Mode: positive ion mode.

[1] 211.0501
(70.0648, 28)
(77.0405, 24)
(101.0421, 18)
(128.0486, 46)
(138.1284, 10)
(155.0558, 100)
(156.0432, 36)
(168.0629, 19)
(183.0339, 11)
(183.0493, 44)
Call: The ion is C12H7N2O2+. This ion alone may not settle the call. Much of the strong signal is not assigned to this ion. Elutes at 13.9 min.

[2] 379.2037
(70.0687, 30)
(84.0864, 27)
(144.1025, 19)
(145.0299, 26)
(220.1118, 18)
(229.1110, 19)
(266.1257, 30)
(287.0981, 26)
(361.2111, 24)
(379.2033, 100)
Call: By mass alone: 144.1025 C7H14NO2+. Elutes at 14.0 min.

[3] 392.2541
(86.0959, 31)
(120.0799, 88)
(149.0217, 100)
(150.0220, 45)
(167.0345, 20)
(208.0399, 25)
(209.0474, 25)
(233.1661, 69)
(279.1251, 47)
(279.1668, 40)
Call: Likely formula C21H33N3O4 ([M+H]+, ion C21H34N3O4+). Likely class: Polypeptides. Elutes at 14.0 min.
Peaks: 86.0959: C5H12N+ | 120.0799: C8H10N+ | 167.0345: C8H7O4+ | 209.0474: C13H7NO2+• | 233.1661: C14H21N2O+
Ranked candidates for C21H33N3O4 [M+H]+: Phe-Leu-Ile, CCC(C)C(NC(=O)C(CC(C)C)NC(=O)C(N)Cc1ccccc1)C(=O)O (0.04) | Phe-Ile-Leu, CCC(C)C(NC(=O)C(N)Cc1ccccc1)C(=O)NC(CC(C)C)C(=O)O (0.04) | Ile-Phe-Ile, CCC(C)C(N)C(=O)NC(Cc1ccccc1)C(=O)NC(C(=O)O)C(C)CC (0.04) | Leu-Phe-Leu, CC(C)CC(N)C(=O)NC(Cc1ccccc1)C(=O)NC(CC(C)C)C(=O)O (0.04) | not listed (0.84)

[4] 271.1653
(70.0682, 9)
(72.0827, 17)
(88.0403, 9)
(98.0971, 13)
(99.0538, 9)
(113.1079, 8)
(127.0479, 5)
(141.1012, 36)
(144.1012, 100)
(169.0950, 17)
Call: Likely formula C13H22N2O4 ([M+H]+, ion C13H23N2O4+). Likely class: Carboxylic acids and derivatives. Elutes at 14.0 min.
Peaks: 88.0403: C3H6NO2+ | 98.0971: C6H12N+ | 113.1079: C6H13N2+ | 144.1012: C7H14NO2+

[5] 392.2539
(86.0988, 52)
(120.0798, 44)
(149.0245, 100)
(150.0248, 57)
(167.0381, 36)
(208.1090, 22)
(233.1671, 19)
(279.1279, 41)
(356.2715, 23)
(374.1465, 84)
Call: The ion is C21H34N3O4+. This scan alone may not settle the call. Elutes at 14.0 min.

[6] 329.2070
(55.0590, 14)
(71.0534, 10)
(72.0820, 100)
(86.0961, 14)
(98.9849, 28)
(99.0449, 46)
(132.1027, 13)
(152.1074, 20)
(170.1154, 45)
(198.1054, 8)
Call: Likely formula C16H28N2O5 ([M+H]+, ion C16H29N2O5+). Likely class: Carboxylic acids and derivatives. Elutes at 14.0 min.
Peaks: 72.0820: C4H10N+ | 86.0961: C5H12N+ | 99.0449: C5H7O2+ | 132.1027: C6H14NO2+ | 152.1074: C9H14NO+
Ranked candidates for C16H28N2O5 [M+H]+: CC(=O)CCC(=O)NC(C(=O)NC(CC(C)C)C(=O)O)C(C)C (in silico) (0.17) | not listed (0.83)

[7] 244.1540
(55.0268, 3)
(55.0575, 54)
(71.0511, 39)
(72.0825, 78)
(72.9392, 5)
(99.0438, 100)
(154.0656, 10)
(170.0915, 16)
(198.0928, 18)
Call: Tentative composition C12H22NO4+. This ion alone may not settle the call. Much of the strong signal is not assigned to this ion. Elutes at 14.1 min.

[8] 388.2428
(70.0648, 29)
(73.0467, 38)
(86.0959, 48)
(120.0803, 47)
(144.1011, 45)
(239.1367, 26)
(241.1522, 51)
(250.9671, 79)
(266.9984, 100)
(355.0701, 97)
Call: By mass alone: 120.0803 C8H10N+, 86.0959 C5H12N+, 70.0648 C4H8N+. Elutes at 14.1 min.

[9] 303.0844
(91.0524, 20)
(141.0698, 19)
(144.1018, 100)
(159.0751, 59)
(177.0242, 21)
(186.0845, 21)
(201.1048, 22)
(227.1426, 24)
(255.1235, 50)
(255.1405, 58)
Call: Tentative composition C14H16NaO6+. This ion alone may not settle the call. Much of the strong signal is not assigned to this ion. Elutes at 14.1 min.

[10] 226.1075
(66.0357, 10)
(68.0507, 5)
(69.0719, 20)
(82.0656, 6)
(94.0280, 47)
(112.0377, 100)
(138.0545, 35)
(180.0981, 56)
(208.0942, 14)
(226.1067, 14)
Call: Tentative composition C11H16NO4+. This spectrum alone may not be enough to confirm it. Elutes at 14.1 min.

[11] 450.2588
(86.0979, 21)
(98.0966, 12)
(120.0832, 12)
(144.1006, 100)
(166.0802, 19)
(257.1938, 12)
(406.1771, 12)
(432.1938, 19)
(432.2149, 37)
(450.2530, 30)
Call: By mass alone: 98.0966 C6H12N+. Elutes at 14.1 min.

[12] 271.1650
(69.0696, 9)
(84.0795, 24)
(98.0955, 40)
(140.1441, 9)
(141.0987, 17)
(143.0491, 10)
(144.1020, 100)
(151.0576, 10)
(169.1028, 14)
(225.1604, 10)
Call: Likely formula C13H22N2O4 ([M+H]+, ion C13H23N2O4+). Likely class: Carboxylic acids and derivatives. Elutes at 14.1 min.
Peaks: 69.0696: C5H9+ | 98.0955: C6H12N+ | 140.1441: C9H18N+ | 143.0491: C10H7O+ | 144.1020: C7H14NO2+ | 225.1604: C12H21N2O2+ (loss of CH2O2)

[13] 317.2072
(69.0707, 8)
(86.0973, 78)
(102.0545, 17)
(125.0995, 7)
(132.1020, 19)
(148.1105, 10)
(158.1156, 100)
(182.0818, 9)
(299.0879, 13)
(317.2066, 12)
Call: Likely formula C15H28N2O5 ([M+H]+, ion C15H29N2O5+). Likely class: Carboxylic acids and derivatives. This scan alone may not settle the call. Elutes at 14.1 min.
Peaks: 69.0707: C5H9+ | 86.0973: C5H12N+ | 102.0545: C4H8NO2+ | 132.1020: C6H14NO2+ | 317.2066: precursor

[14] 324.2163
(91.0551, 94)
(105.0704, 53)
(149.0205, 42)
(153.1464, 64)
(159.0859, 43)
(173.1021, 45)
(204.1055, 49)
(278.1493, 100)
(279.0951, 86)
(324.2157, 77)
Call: The ion is C18H30NO4+. This scan alone may not settle the call. Elutes at 14.2 min.

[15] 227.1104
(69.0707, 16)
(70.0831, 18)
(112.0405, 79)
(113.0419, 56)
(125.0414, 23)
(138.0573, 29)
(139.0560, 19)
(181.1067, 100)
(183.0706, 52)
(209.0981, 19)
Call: The ion is C11H16NO4+. The selected precursor is its M+1 isotope peak. Elutes at 14.2 min.

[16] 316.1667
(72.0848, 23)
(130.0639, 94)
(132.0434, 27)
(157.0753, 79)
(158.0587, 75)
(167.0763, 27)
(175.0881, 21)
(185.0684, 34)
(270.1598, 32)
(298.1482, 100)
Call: The ion is C17H22N3O3+. This scan alone may not settle the call. Elutes at 14.2 min.

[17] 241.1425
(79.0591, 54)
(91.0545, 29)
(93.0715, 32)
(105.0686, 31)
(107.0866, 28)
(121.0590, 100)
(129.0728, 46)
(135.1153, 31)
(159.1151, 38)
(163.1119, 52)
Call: By mass alone: 91.0545 C7H7+. Elutes at 14.3 min.

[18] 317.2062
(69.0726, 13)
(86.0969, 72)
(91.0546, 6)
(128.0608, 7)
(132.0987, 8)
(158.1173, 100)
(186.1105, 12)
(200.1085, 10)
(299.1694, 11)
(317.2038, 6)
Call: By mass alone: 91.0546 C7H7+, 86.0969 C5H12N+. Ranked ion formulas (unconfirmed): C15H29N2O5+ (score 0.16, explains 45%). Elutes at 14.3 min.

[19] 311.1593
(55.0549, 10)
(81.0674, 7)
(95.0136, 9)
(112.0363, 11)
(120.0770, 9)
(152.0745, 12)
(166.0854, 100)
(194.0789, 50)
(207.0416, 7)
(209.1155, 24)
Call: Tentative composition C18H24NaO3+. This ion alone may not settle the call. Much of the strong signal is not assigned to this ion. Elutes at 14.3 min.

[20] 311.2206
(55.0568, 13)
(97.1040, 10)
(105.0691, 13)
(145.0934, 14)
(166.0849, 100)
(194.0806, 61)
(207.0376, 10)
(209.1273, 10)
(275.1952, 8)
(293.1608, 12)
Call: Tentative composition C18H31O4+. This spectrum alone may not be enough to confirm it. Much of the strong signal is not assigned to this ion. Elutes at 14.3 min.

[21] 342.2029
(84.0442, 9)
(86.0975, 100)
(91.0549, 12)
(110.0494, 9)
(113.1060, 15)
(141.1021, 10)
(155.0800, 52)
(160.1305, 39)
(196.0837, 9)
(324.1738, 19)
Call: Tentative composition C16H28N3O5+. This spectrum alone may not be enough to confirm it. Elutes at 14.4 min.

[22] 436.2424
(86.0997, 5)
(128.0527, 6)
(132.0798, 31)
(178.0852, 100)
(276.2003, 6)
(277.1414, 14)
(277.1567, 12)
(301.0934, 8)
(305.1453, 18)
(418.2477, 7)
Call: The ion is C22H34N3O6+. This ion alone may not settle the call. Elutes at 14.4 min.

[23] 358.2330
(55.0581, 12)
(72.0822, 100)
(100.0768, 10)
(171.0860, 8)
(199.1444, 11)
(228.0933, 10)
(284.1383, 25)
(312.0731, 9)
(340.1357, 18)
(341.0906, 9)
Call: Likely formula C17H31N3O5 ([M+H]+, ion C17H32N3O5+). Elutes at 14.4 min.

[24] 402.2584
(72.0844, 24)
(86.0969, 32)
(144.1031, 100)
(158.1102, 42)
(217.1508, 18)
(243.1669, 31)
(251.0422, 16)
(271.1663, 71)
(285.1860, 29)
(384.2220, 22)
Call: Tentative composition C19H36N3O6+. Elutes at 14.4 min.
Peaks: 86.0969: C5H12N+ | 144.1031: C7H14NO2+ | 158.1102: C12H14+• | 271.1663: C13H23N2O4+ | 285.1860: C17H23N3O+•
Ranked candidates for C19H35N3O6 [M+H]+: CCC(C)C(NC(=O)C(NC(=O)C(NC(=O)C(C)O)C(C)C)C(C)C)C(=O)O (in silico) (0.08) | CC(C)CC(NC(=O)C(NC(=O)C(NC(=O)C(C)O)C(C)C)C(C)C)C(=O)O (in silico) (0.05) | not listed (0.87)

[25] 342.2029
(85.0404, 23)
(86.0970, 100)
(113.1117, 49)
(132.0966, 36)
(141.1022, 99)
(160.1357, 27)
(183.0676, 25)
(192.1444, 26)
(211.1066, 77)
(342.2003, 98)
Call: Tentative composition C16H28N3O5+. This spectrum alone may not be enough to confirm it. Elutes at 14.4 min.
Peaks: 85.0404: C3H5N2O+ | 86.0970: C5H12N+ | 141.1022: C7H13N2O+ | 183.0676: C12H9NO+• | 211.1066: C10H15N2O3+ | 342.2003: precursor

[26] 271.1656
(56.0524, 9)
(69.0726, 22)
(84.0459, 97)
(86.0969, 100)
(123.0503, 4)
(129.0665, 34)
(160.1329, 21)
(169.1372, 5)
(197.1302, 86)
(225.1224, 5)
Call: The ion is C13H23N2O4+. This scan alone may not settle the call. Elutes at 14.4 min.

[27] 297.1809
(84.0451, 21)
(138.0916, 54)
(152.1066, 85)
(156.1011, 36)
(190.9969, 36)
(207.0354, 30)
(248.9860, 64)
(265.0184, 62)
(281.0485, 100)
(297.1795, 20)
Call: Tentative composition C15H25N2O4+. Much of the strong signal is not assigned to this ion. Elutes at 14.4 min.

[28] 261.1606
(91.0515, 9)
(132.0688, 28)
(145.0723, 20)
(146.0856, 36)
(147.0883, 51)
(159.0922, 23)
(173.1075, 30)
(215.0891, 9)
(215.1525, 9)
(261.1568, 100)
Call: By mass alone: 173.1075 C11H13N2+. Elutes at 14.5 min.

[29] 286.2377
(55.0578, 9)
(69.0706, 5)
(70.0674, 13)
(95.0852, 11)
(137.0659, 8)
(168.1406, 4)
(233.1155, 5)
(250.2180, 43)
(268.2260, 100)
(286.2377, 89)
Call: Losses from the precursor: 2 H2O to 250.2180. Ranked ion formulas (unconfirmed): C16H32NO3+ (score 0.91, explains 43%). If right, neutral C16H31NO3, [M+H]+. Under C16H32NO3+: fragments: 268.2260 C16H30NO2+, 250.2180 C16H28NO+, 95.0852 C7H11+, 69.0706 C5H9+. Elutes at 14.5 min.

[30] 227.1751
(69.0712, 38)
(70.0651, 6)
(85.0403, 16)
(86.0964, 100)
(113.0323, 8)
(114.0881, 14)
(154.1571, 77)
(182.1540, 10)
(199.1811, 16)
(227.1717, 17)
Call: Tentative composition C12H23N2O2+. This spectrum alone may not be enough to confirm it. Elutes at 14.5 min.
Peaks: 70.0651: C4H8N+ | 85.0403: C3H5N2O+ | 86.0964: C5H12N+ | 182.1540: C11H20NO+ (loss of CH3NO) | 199.1811: C11H23N2O+ (loss of CO)
Ranked candidates for C12H22N2O2 [M+H]+: Cyclo(L-leucyl-leucyl), CC(C)CC1NC(=O)C(CC(C)C)NC1=O (0.28) | not listed (0.72)

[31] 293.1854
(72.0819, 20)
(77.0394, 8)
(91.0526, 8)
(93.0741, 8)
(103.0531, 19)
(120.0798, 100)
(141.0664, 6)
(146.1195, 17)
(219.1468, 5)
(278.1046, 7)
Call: By mass alone: 77.0394 C6H5+, 72.0819 C4H10N+. Elutes at 14.5 min.

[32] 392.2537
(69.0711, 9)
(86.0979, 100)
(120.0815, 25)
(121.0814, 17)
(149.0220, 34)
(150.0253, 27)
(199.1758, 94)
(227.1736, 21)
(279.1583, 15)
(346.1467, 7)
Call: The ion is C21H34N3O4+. This scan alone may not settle the call. Much of the strong signal is not assigned to this ion. Elutes at 14.5 min.

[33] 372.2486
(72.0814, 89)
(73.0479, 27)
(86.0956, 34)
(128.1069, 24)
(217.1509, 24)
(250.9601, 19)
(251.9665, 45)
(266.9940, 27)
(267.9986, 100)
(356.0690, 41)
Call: Likely formula C18H33N3O5 ([M+H]+, ion C18H34N3O5+). Much of the strong signal is not assigned to this ion. Elutes at 14.5 min.

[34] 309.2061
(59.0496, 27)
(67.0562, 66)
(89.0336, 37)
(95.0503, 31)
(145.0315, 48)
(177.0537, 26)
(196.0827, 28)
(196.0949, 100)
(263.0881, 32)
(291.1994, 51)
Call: Tentative composition C18H29O4+. Much of the strong signal is not assigned to this ion. Elutes at 14.6 min.

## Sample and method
Source given for the study: vinegar
Mass spectrometer: Agilent 5977B,  TripleTOF5600
Material: commercial vinegar
Project: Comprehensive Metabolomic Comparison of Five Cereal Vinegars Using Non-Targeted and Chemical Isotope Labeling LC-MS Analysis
Keywords: GC-MS, LC-MS
Repository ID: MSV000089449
